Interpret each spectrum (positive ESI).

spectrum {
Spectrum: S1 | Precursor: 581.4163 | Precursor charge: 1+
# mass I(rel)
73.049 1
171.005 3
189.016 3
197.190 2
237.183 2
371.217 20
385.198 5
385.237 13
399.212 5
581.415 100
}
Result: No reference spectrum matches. Candidate ion formulas, none certain: C35H58NaO5+ 0.12. Eluted at 787 s.

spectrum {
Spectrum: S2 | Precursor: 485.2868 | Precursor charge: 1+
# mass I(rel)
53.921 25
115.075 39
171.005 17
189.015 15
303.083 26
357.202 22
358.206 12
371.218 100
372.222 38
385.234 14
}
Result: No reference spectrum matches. Formula: undetermined. Low-mass fragments fit 115.075 C6H11O2+. Eluted at 667 s.

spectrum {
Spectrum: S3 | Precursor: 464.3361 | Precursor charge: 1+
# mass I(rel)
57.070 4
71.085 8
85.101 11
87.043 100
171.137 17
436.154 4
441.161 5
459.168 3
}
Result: Best ion formula, uncertain: C27H46NO5+. Eluted at 659 s.
Peak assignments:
  57.070 = C4H9+
  71.085 = C5H11+
  85.101 = C6H13+
  87.043 = C4H7O2+
  171.137 = C10H19O2+

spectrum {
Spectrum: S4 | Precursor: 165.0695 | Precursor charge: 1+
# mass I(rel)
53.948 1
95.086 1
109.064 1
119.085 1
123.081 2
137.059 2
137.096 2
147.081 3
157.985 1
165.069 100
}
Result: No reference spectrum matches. Formula: undetermined. Eluted at 892 s.

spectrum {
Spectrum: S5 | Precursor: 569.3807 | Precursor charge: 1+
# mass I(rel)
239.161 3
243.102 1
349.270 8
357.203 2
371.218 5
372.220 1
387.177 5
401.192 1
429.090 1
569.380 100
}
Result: Ion C33H54NaO6+, likely [M+Na]+ of C33H54O6; structure open. Eluted at 685 s.
Peak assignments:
  239.161 = C12H24NaO3+
  349.270 = C20H38NaO3+
  357.203 = C20H30NaO4+
  371.218 = C21H32NaO4+
  387.177 = C20H28NaO6+
  401.192 = C21H30NaO6+
  569.380 = C33H54NaO6+ (precursor)

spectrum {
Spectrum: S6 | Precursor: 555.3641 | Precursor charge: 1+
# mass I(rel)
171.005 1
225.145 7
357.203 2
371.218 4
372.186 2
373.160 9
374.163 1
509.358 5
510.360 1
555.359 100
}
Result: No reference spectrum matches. Candidate ion formulas, none certain: C32H52NaO6+ 0.10. Mass differences fit CH2O2 to 509.358. Eluted at 704 s.

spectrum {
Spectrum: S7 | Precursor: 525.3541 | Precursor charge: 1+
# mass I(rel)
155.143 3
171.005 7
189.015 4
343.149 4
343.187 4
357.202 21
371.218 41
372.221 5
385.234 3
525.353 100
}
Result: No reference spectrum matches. Candidate ion formulas, none certain: C26H54O8P+ 0.73; C31H50NaO5+ 0.20. If right, neutral C26H53O8P, [M+H]+. Under C26H54O8P+: fragments: 385.234 C17H38O7P+, 371.218 C16H36O7P+, 357.202 C15H34O7P+, 343.187 C14H32O7P+, 343.149 C13H28O8P+, 189.015 C3H10O7P+, 171.005 C3H8O6P+, 155.143 C10H19O+. Eluted at 707 s.

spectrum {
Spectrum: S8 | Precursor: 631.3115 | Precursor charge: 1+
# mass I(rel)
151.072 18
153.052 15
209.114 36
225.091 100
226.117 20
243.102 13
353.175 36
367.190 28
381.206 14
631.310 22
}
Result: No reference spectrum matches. Candidate ion formulas, none certain: C29H52NaO11S+ 0.29. Eluted at 745 s.

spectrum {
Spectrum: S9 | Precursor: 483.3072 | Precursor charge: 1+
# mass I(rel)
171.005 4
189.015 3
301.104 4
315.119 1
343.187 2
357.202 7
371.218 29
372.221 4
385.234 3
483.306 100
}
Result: Best ion formula, uncertain: C28H44NaO5+. Eluted at 675 s.
Peak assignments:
  189.015 = C8H6NaO4+
  301.104 = C15H18NaO5+
  315.119 = C16H20NaO5+
  343.187 = C19H28NaO4+
  357.202 = C20H30NaO4+
  371.218 = C21H32NaO4+
  385.234 = C22H34NaO4+ (loss of C6H10O)
  483.306 = C28H44NaO5+ (precursor)

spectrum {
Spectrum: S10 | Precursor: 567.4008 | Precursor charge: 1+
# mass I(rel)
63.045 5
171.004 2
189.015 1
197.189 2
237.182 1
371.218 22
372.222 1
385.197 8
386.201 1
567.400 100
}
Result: Best ion formula, uncertain: C34H56NaO5+. Eluted at 768 s.
Peak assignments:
  63.045 = C2H7O2+
  189.015 = C8H6NaO4+
  197.189 = C13H25O+
  237.182 = C13H26NaO2+
  371.218 = C21H32NaO4+
  385.197 = C21H30NaO5+
  567.400 = C34H56NaO5+ (precursor)

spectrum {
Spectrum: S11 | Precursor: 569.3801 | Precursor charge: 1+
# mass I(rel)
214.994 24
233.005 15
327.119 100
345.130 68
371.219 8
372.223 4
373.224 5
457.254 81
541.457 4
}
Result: Likely Tris(2-ethylhexyl)trimellitate, CCCCC(CC)COC(=O)c1ccc(C(=O)OCC(CC)CCCC)c(C(=O)OCC(CC)CCCC)c1 or a close isomer (C33H54O6, [M+Na]+). Class: Benzene and substituted derivatives. Eluted at 818 s.
Chance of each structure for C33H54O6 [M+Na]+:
  Tris(2-ethylhexyl)trimellitate, CCCCC(CC)COC(=O)c1ccc(C(=O)OCC(CC)CCCC)c(C(=O)OCC(CC)CCCC)c1 (0.12)
  tris(2-ethylhexyl) benzene-1,2,3-tricarboxylate, CCCCC(CC)COC(=O)c1cccc(C(=O)OCC(CC)CCCC)c1C(=O)OCC(CC)CCCC (0.10)
  tris(6-methylheptyl) benzene-1,2,3-tricarboxylate, CC(C)CCCCCOC(=O)c1cccc(C(=O)OCCCCCC(C)C)c1C(=O)OCCCCCC(C)C (0.05)
  trioctyl benzene-1,2,4-tricarboxylate, CCCCCCCCOC(=O)c1ccc(C(=O)OCCCCCCCC)c(C(=O)OCCCCCCCC)c1 (0.04)
  none of these (0.69)
Peak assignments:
  233.005 = C9H6NaO6+
  327.119 = C17H20NaO5+
  345.130 = C17H22NaO6+
  457.254 = C25H38NaO6+

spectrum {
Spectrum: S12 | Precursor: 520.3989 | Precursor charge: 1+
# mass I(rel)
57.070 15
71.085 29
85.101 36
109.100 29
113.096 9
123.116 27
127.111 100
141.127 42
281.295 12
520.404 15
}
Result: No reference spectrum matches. Candidate ion formulas, none certain: C31H54NO5+ 0.88. Under C31H54NO5+: peaks explained: 141.127 C9H17O+, 127.111 C8H15O+, 123.116 C9H15+, 113.096 C7H13O+, 109.100 C8H13+, 85.101 C6H13+, 71.085 C5H11+, 57.070 C4H9+. Eluted at 672 s.

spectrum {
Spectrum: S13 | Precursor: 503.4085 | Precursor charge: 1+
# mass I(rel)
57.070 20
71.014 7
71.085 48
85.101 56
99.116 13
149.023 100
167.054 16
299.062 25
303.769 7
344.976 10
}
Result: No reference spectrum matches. Formula: undetermined. Low-mass fragments fit 99.116 C7H15+, 85.101 C6H13+, 71.085 C5H11+, 57.070 C4H9+. Eluted at 835 s.

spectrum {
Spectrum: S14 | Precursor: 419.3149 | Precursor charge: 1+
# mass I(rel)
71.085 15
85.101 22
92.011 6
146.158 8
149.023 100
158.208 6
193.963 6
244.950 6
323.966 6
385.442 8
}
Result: Ion C26H43O4+, likely [M+H]+ of C26H42O4; structure open. Class: Benzene and substituted derivatives. Eluted at 733 s.
Chance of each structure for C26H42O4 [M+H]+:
  Diisononyl phthalate, CC(C)CCCCCCOC(=O)c1ccccc1C(=O)OCCCCCCC(C)C (0.06)
  Maxacalcitol, C=C1C(=CC=C2CCCC3(C)C2CCC3C(C)OCCC(C)(C)O)CC(O)CC1O (0.06)
  Octyl decyl phthalate, CCCCCCCCCCOC(=O)c1ccccc1C(=O)OCCCCCCCC (0.05)
  Dinonyl phthalate, CCCCCCCCCOC(=O)c1ccccc1C(=O)OCCCCCCCCC (0.04)
  none of these (0.79)
Peak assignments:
  71.085 = C5H11+
  85.101 = C6H13+
  149.023 = C8H5O3+

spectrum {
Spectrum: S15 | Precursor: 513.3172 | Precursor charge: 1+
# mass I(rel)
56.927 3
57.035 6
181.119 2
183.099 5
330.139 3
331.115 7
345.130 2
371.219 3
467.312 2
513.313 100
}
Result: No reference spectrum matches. Formula: undetermined. Mass differences fit CH2O2 to 467.312. Eluted at 675 s.

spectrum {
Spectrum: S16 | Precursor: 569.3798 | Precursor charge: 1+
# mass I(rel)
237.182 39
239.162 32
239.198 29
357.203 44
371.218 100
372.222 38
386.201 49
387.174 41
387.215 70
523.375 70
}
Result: Ion C33H54NaO6+, likely [M+Na]+ of C33H54O6; structure open. Eluted at 719 s.
Peak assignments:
  237.182 = C13H26NaO2+
  239.198 = C13H28NaO2+
  357.203 = C20H30NaO4+
  371.218 = C21H32NaO4+
  387.215 = C23H31O5+
  523.375 = C32H52NaO4+ (loss of CH2O2)

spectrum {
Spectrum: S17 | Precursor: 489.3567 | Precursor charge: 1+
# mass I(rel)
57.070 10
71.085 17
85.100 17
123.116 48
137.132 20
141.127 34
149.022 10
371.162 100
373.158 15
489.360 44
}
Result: Best ion formula, uncertain: C30H49O5+. Eluted at 679 s.
Peak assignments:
  57.070 = C4H9+
  71.085 = C5H11+
  85.100 = C6H13+
  123.116 = C9H15+
  137.132 = C10H17+
  141.127 = C9H17O+
  489.360 = C30H49O5+ (precursor)

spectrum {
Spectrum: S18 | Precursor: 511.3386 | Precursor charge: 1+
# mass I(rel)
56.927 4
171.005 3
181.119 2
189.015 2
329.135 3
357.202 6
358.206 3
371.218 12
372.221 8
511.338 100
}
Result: Ion C30H48NaO5+, likely [M+Na]+ of C30H48O5; structure open. Eluted at 689 s.
Peak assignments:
  181.119 = C9H18NaO2+
  189.015 = C8H6NaO4+
  329.135 = C17H22NaO5+
  357.202 = C20H30NaO4+
  371.218 = C21H32NaO4+
  511.338 = C30H48NaO5+ (precursor)

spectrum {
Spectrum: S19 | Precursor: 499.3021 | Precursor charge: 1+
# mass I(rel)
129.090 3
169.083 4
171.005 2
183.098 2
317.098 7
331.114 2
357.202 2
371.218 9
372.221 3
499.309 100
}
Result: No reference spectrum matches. Candidate ion formulas, none certain: C28H44NaO6+ 0.12. Low-mass fragments fit 129.090 C7H13O2+. Eluted at 670 s.

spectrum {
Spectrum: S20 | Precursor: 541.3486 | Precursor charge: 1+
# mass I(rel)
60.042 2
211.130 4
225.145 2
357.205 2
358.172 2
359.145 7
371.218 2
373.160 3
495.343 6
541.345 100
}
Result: Ion C31H50NaO6+, likely [M+Na]+ of C31H50O6; structure open. Eluted at 692 s.
Peak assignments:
  211.130 = C10H20NaO3+
  225.145 = C11H22NaO3+
  357.205 = C22H29O4+
  359.145 = C18H24NaO6+
  371.218 = C21H32NaO4+
  373.160 = C19H26NaO6+
  495.343 = C30H48NaO4+ (loss of CH2O2)
  541.345 = C31H50NaO6+ (precursor)

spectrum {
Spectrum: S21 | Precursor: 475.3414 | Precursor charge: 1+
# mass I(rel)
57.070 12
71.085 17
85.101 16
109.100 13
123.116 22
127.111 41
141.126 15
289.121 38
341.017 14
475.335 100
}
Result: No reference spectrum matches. Formula: undetermined. Low-mass fragments fit 127.111 C8H15O+, 123.116 C9H15+, 109.100 C8H13+, 85.101 C6H13+, 71.085 C5H11+, 57.070 C4H9+. Eluted at 672 s.

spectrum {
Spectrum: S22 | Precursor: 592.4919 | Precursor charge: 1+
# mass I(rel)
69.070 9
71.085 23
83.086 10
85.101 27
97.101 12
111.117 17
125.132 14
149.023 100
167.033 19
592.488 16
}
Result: Ion C36H66NO5+, likely [M+NH4]+ of C36H62O5; structure open. Class: Benzene and substituted derivatives. Eluted at 740 s.
Peak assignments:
  69.070 = C5H9+
  71.085 = C5H11+
  83.086 = C6H11+
  85.101 = C6H13+
  97.101 = C7H13+
  111.117 = C8H15+
  125.132 = C9H17+
  149.023 = C8H5O3+
  167.033 = C8H7O4+
  592.488 = C36H66NO5+ (precursor)

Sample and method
Source given for the study: environmental samples
Mass spectrometer: Q Exactive
Material: deep seawater dissolved organic matter
Setting: Eastern Tropical North Pacific, deep water (>500 m)
Title: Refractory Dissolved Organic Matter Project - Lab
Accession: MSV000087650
